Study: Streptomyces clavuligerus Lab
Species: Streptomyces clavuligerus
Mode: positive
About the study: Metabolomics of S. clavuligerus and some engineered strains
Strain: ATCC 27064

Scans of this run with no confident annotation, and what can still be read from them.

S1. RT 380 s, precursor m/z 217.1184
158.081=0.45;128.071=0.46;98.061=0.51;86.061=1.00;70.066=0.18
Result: Likely formula C9H16N2O4 ([M+H]+, ion C9H17N2O4+).
Ranked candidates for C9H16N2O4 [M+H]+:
  CC(=O)NCCCC(=O)NC(C)C(=O)O (in silico): 0.09
  4-(3-acetamidopropanoylamino)butanoic acid, CC(=O)NCCC(=O)NCCCC(=O)O (in silico): 0.06
  something else: 0.85

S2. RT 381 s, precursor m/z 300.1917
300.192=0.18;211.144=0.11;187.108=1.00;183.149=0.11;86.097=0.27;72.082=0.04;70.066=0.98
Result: Likely formula C14H25N3O4 ([M+H]+, ion C14H26N3O4+). Class: Carboxylic acids and derivatives.
Ranked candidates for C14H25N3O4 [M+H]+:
  Ile-Pro-Ala, CCC(C)C(N)C(=O)N1CCCC1C(=O)NC(C)C(=O)O: 0.16
  Leu-Pro-Ala, CC(C)CC(N)C(=O)N1CCCC1C(=O)NC(C)C(=O)O: 0.11
  something else: 0.73

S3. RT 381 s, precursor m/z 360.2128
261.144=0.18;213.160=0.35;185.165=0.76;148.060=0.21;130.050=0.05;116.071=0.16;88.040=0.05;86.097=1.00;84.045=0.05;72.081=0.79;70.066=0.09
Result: [M+H]+ of C16H29N3O6; a weak lead is Ile-Val-Glu, CCC(C)C(N)C(=O)NC(C(=O)NC(CCC(=O)O)C(=O)O)C(C)C or something close to it. Class: Polypeptides.
Ranked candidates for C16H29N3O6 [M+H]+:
  Ile-Val-Glu, CCC(C)C(N)C(=O)NC(C(=O)NC(CCC(=O)O)C(=O)O)C(C)C: 0.32
  Leu-Val-Glu, CC(C)CC(N)C(=O)NC(C(=O)NC(CCC(=O)O)C(=O)O)C(C)C: 0.06
  Val-Ile-Glu, CCC(C)C(NC(=O)C(N)C(C)C)C(=O)NC(CCC(=O)O)C(=O)O: 0.04
  something else: 0.58

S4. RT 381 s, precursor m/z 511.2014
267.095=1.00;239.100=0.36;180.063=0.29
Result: Tentative composition C20H32N4NaO10+.

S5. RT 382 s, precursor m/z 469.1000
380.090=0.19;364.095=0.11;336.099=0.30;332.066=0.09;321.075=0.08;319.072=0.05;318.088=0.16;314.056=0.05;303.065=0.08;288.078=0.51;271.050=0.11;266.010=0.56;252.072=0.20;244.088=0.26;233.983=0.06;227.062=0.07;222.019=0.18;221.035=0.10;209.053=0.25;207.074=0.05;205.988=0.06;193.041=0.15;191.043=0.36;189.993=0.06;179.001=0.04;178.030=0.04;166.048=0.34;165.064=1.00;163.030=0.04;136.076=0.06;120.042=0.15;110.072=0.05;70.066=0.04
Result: Likely Cephamycin C, COC1(NC(=O)CCCC(N)C(=O)O)C(=O)N2C(C(=O)O)=C(COC(N)=O)CSC21 or a close isomer (C16H22N4O9S, [M+Na]+).
Ranked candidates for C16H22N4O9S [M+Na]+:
  Cephamycin C, COC1(NC(=O)CCCC(N)C(=O)O)C(=O)N2C(C(=O)O)=C(COC(N)=O)CSC21: 0.43
  COC1C(=O)N2C(C(=O)O)=C(COC(N)=O)C(NC(=O)CCCC(N)C(=O)O)SC12: 0.04
  something else: 0.53

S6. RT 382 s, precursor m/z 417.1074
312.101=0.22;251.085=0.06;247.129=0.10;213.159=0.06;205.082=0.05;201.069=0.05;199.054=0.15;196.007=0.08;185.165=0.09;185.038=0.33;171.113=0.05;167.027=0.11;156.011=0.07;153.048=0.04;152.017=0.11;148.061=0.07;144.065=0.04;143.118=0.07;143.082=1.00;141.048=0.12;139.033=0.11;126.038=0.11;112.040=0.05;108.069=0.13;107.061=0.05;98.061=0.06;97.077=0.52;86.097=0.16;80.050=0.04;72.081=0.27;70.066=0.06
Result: [M+H]+ of C15H20N4O8S; a weak lead is O-Carbamoyl-deacetylcephalosporin C, NC(=O)OCC1=C(C(=O)O)N2C(=O)C(NC(=O)CCCC(N)C(=O)O)C2SC1 or something close to it. Class: Lactams.
Ranked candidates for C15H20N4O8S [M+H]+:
  O-Carbamoyl-deacetylcephalosporin C, NC(=O)OCC1=C(C(=O)O)N2C(=O)C(NC(=O)CCCC(N)C(=O)O)C2SC1: 0.42
  something else: 0.58

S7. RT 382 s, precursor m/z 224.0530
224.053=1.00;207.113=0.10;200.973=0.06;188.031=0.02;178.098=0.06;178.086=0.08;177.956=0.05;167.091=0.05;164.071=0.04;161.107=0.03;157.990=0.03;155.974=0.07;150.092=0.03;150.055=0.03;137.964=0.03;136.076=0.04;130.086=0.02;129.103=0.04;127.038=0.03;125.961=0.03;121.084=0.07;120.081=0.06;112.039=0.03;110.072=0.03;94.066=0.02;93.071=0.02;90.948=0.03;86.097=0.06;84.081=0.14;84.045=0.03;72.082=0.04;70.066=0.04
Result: Losses from the precursor: 2 H2O to 188.031. Composition C8H11NNaO5+; not identified further. Another ion of the same compound would help confirm this.

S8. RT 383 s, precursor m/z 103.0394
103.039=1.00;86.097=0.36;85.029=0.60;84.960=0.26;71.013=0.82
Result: Losses from the precursor: H2O to 85.029, CH4O to 71.013. Fragments with one fitting formula: 85.029 C4H5O2+. No confident formula. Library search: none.

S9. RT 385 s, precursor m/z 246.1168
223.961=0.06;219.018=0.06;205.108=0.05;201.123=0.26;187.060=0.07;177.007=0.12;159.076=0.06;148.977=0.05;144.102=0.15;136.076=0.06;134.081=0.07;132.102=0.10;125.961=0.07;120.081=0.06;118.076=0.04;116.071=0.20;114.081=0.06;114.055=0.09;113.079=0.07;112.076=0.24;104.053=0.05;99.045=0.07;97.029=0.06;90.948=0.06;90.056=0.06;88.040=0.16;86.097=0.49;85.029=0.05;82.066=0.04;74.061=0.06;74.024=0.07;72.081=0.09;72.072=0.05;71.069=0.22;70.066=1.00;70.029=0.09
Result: Tentative composition C10H17N2O5+. What was isolated is the M+1 isotope of that ion.

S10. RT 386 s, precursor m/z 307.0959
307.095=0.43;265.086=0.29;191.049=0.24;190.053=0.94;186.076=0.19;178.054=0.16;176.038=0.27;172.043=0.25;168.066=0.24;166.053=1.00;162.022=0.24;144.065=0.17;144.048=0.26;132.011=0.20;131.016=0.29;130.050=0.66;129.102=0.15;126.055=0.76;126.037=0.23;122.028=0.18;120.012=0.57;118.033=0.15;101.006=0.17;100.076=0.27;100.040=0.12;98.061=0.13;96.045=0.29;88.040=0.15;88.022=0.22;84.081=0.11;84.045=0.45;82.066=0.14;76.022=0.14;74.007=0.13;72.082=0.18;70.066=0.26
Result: Losses from the precursor: C2H2O to 265.086, C5H7NO3 to 178.054. Likely formula C11H18N2O6S ([M+H]+, ion C11H19N2O6S+). Class: Carboxylic acids and derivatives.

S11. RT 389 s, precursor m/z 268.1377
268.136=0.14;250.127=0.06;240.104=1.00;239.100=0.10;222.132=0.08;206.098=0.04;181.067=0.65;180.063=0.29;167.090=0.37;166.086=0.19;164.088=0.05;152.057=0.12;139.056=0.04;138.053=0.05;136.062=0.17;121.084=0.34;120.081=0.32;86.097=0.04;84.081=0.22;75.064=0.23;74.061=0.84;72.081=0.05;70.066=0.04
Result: Fragments with one fitting formula: 120.081 C8H10N+, 84.081 C5H10N+, 72.081 C4H10N+. No confident formula. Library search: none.

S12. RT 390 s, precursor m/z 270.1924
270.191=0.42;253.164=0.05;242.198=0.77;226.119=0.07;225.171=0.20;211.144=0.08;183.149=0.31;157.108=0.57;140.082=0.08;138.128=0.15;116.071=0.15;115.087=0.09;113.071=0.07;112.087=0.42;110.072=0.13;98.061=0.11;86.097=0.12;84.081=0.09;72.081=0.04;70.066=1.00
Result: Losses from the precursor: CO to 242.198, CH3NO to 225.171. [M+H]+ of C12H23N5O2; a weak lead is cyclo(L-Leu-Arg), CC(C)CC1NC(=O)C(CCCNC(=N)N)NC1=O or something close to it. Class: Carboxylic acids and derivatives.
Ranked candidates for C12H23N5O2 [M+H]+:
  cyclo(L-Leu-Arg), CC(C)CC1NC(=O)C(CCCNC(=N)N)NC1=O: 0.53
  CCC(C)C1NC(=O)C(CCCNC(=N)N)NC1=O (in silico): 0.05
  something else: 0.42

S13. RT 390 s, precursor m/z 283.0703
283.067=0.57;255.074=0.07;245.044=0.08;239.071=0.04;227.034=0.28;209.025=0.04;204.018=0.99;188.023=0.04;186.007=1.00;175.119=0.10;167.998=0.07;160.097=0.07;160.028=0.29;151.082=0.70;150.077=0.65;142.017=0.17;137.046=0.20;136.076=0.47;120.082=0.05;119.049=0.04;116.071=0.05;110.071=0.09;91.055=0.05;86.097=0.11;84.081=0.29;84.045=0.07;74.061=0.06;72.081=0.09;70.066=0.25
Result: Fragments with one fitting formula: 150.077 C6H8N5+, 136.076 C8H10NO+, 84.081 C5H10N+. No confident formula. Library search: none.

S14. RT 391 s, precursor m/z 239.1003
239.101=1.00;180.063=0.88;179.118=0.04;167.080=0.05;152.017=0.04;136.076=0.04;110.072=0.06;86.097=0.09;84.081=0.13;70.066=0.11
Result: [M+Na]+ of C9H16N2O4; a weak lead is CC(CC(N)=O)N1CC(O)CC1C(=O)O or something close to it. Class: Carboxylic acids and derivatives.
Ranked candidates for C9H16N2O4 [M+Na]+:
  CC(CC(N)=O)N1CC(O)CC1C(=O)O: 0.41
  2,5-Bis(acetylamino)pentanoic acid, CC(=O)NCCCC(NC(C)=O)C(=O)O: 0.04
  something else: 0.55

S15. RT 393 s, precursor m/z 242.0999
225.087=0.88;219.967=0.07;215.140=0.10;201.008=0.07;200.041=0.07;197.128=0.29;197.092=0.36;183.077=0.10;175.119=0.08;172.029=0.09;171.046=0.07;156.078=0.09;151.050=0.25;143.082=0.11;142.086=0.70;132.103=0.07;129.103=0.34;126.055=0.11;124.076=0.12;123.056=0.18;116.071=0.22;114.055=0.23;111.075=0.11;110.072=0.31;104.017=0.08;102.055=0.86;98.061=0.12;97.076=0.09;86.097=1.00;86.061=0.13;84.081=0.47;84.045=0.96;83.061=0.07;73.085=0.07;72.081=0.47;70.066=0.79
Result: Likely pantothenic acid, CC(C)(CO)C(O)C(=O)NCCC(=O)O (C9H17NO5, [M+Na]+). Another ion of the same compound would help confirm this.
